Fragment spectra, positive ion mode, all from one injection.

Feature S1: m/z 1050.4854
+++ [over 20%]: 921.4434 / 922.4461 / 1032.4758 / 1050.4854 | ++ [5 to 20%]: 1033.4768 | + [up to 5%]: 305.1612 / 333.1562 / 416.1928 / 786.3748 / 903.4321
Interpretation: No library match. No formula scored well. Mass differences fit H2O to 1032.4758, C5H7NO3 to 921.4434. Retention 1.4 min.

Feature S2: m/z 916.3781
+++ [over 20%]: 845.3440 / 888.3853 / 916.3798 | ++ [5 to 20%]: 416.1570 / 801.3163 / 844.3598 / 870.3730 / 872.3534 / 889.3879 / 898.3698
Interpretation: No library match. No formula scored well. Mass differences fit H2O to 898.3698, CO to 888.3853, CH2O2 to 870.3730. Retention 1.5 min.

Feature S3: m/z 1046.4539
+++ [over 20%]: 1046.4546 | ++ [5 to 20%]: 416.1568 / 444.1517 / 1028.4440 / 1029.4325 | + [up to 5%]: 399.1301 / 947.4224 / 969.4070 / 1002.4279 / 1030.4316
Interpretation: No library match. No formula scored well. Mass differences fit H2O to 1028.4440. Retention 1.5 min.

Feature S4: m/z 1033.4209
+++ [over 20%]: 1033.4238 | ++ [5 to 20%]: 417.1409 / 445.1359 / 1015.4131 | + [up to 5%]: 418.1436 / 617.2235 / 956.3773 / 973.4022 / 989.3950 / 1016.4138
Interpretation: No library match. No formula scored well. Mass differences fit H2O to 1015.4131, C2H4O2 to 973.4022. Retention 1.6 min.

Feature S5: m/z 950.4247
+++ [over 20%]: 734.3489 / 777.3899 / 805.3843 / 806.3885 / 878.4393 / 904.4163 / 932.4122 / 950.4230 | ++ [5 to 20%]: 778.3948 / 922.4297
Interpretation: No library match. No formula scored well. Mass differences fit H2O to 932.4122, CO to 922.4297. Retention 1.6 min.

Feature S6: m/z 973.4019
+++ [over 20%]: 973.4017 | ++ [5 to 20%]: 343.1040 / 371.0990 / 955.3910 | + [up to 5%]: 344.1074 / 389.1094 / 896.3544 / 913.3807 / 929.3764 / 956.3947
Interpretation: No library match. No formula scored well. Mass differences fit H2O to 955.3910, C2H4O2 to 913.3807. Retention 1.6 min.

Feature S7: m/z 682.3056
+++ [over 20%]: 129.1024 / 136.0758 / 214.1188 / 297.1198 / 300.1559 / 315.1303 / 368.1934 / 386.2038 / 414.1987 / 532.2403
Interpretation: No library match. No formula scored well. Low-mass fragments fit 136.0758 C8H10NO+, 129.1024 C6H13N2O+. Retention 1.7 min.

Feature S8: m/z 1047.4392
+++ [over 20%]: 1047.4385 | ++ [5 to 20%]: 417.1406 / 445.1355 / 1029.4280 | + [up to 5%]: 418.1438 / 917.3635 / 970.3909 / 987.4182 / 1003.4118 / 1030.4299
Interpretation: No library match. No formula scored well. Mass differences fit H2O to 1029.4280, C2H4O2 to 987.4182. Retention 1.7 min.

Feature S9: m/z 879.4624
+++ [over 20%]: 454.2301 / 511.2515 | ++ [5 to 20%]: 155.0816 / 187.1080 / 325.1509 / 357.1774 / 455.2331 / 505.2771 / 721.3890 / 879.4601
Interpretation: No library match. No formula scored well. Low-mass fragments fit 155.0816 C7H11N2O2+. Retention 2.2 min.

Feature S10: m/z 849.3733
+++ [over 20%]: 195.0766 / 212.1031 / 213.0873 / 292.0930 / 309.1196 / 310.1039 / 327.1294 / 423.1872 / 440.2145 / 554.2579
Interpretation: Ion formula probably C40H57N4O16+. This ion alone may not settle the call. Retention 2.3 min.
Peak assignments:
195.0766 C9H11N2O3+
212.1031 C9H14N3O3+
213.0873 C9H13N2O4+
292.0930 C13H14N3O5+
310.1039 C13H16N3O6+
440.2145 C18H34NO11+

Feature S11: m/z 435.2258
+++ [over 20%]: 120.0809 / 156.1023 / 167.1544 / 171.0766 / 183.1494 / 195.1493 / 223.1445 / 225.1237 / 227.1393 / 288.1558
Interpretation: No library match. No formula scored well. Low-mass fragments fit 171.0766 C7H11N2O3+, 167.1544 C10H19N2+, 156.1023 C8H14NO2+, 120.0809 C8H10N+. Retention 2.5 min.

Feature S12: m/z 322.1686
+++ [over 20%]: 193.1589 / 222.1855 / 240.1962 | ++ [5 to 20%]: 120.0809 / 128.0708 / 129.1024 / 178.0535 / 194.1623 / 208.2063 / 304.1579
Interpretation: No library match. Candidate ion formulas, none certain: C14H28NO5S+ (73% of fragment height). If right, neutral C14H27NO5S, [M+H]+. Assuming C14H28NO5S+: peaks explained: 304.1579 C14H26NO4S+, 240.1962 C14H26NO2+, 222.1855 C14H24NO+, 193.1589 C13H21O+, 178.0535 C6H12NO3S+, 128.0708 C6H10NO2+, 120.0809 C8H10N+. Retention 2.9 min.

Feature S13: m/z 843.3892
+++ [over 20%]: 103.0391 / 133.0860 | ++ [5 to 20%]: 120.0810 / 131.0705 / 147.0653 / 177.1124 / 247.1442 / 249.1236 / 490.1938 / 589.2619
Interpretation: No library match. No formula scored well. Low-mass fragments fit 147.0653 C6H11O4+, 133.0860 C6H13O3+, 131.0705 C6H11O3+, 120.0810 C8H10N+, 103.0391 C4H7O3+. Retention 3.5 min.

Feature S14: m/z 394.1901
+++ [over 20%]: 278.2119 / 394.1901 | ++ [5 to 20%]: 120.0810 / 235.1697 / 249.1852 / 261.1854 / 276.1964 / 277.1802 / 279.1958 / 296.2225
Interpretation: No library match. Candidate ion formulas, none certain: C17H34NO5P2+ (95% of fragment height). Low-mass fragments fit 120.0810 C8H10N+. Retention 3.8 min.

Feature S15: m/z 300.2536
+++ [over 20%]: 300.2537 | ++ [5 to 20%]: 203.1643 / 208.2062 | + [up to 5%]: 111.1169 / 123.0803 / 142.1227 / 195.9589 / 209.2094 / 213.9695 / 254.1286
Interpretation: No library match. Candidate ion formulas, none certain: C17H34NO3+ (72% of fragment height). If right, neutral C17H33NO3, [M+H]+. Assuming C17H34NO3+: fragment formulas: 208.2062 C14H26N+, 203.1643 C11H23O3+, 142.1227 C8H16NO+, 123.0803 C8H11O+, 111.1169 C8H15+. Retention 4.0 min.

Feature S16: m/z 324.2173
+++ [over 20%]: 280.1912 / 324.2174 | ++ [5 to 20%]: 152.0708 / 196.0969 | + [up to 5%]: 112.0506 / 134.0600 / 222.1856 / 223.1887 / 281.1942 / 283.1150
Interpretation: Ion formula probably C18H30NO4+. Retention 4.1 min.
Peak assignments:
134.0600 C8H8NO+
152.0708 C8H10NO2+
196.0969 C10H14NO3+
222.1856 C14H24NO+
280.1912 C16H26NO3+
324.2174 precursor

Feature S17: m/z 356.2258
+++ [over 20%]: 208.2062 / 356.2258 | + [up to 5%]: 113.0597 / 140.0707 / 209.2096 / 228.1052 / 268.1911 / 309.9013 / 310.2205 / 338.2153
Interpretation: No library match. Candidate ion formulas, none certain: C19H34NO3S+ (76% of fragment height). If right, neutral C19H33NO3S, [M+H]+. Assuming C19H34NO3S+: assigned ions: 338.2153 C19H32NO2S+, 310.2205 C18H32NOS+, 268.1911 C15H26NO3+, 228.1052 C11H18NO2S+, 208.2062 C14H26N+, 140.0707 C7H10NO2+, 113.0597 C6H9O2+. Retention 5.4 min.

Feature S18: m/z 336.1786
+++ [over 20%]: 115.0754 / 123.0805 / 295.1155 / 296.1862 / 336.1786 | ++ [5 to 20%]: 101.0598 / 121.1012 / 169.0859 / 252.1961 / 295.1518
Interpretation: Ion C16H27NNaO5+, likely [M+Na]+ of C16H27NO5; structure open. This ion alone may not settle the call. Retention 5.7 min.
Peak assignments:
101.0598 C5H9O2+
115.0754 C6H11O2+
121.1012 C9H13+
123.0805 C8H11O+
169.0859 C9H13O3+
252.1961 C15H26NO2+
295.1518 C14H24NaO5+
296.1862 C16H26NO4+
336.1786 precursor

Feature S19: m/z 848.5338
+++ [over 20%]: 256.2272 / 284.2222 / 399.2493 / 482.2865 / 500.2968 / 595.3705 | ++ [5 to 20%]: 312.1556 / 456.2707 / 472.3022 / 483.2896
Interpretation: Ion formula probably C39H74N7O13+. Retention 6.6 min.
Peak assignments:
256.2272 C15H30NO2+
284.2222 C16H30NO3+
312.1556 C14H22N3O5+
472.3022 C23H42N3O7+
482.2865 C24H40N3O7+
500.2968 C24H42N3O8+

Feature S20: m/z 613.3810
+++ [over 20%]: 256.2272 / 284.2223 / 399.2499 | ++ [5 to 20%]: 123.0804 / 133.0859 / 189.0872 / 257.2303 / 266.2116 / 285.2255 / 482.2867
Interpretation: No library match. Candidate ion formulas, none certain: C30H53N4O9+ (82% of fragment height). Low-mass fragments fit 133.0859 C6H13O3+, 123.0804 C8H11O+. Retention 6.6 min.

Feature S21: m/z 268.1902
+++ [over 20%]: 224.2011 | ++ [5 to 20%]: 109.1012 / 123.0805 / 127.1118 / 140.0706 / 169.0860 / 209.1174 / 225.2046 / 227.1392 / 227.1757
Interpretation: Ion formula probably C15H26NO3+. Retention 6.6 min.
Peak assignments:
109.1012 C8H13+
123.0805 C8H11O+
127.1118 C8H15O+
140.0706 C7H10NO2+
169.0860 C9H13O3+
209.1174 C12H17O3+
224.2011 C14H26NO+

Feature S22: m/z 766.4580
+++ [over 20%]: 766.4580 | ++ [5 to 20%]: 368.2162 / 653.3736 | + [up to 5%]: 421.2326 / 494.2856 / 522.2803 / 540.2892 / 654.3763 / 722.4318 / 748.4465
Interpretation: Ion C36H65N5NaO11+, likely [M+Na]+ of C36H65N5O11; structure open. This ion alone may not settle the call. Retention 6.8 min.
Peak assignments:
368.2162 C16H31N3NaO5+
653.3736 C30H54N4NaO10+
748.4465 C36H63N5NaO10+
766.4580 precursor

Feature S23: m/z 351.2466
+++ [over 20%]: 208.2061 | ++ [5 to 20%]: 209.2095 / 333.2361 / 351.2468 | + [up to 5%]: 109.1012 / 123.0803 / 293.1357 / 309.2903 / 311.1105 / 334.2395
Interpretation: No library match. Candidate ion formulas, none certain: C20H35N2OS+ (64% of fragment height). If right, neutral C20H34N2OS, [M+H]+. Assuming C20H35N2OS+: fragment formulas: 333.2361 C20H33N2S+, 208.2061 C14H26N+. Mass differences fit H2O to 333.2361. Retention 8.0 min.

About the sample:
Source: Pseudomonas sp. GV091
Instrument: Q Exactive
Preparation in this study: Culture supernatant dried, extracted with methanol:water 1:1; reverse phase C18 LC-MS/MS on Q Exactive, positive electrospray ionization.
Extract: methanol-water (1:1)
Medium: R2A
Strain: Pseudomonas sp. GV091
Method: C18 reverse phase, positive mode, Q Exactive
Material: culture supernatant
Dataset: Populus trees 153 microbial isolates
Tags: Populus tree, Plant-microbiome
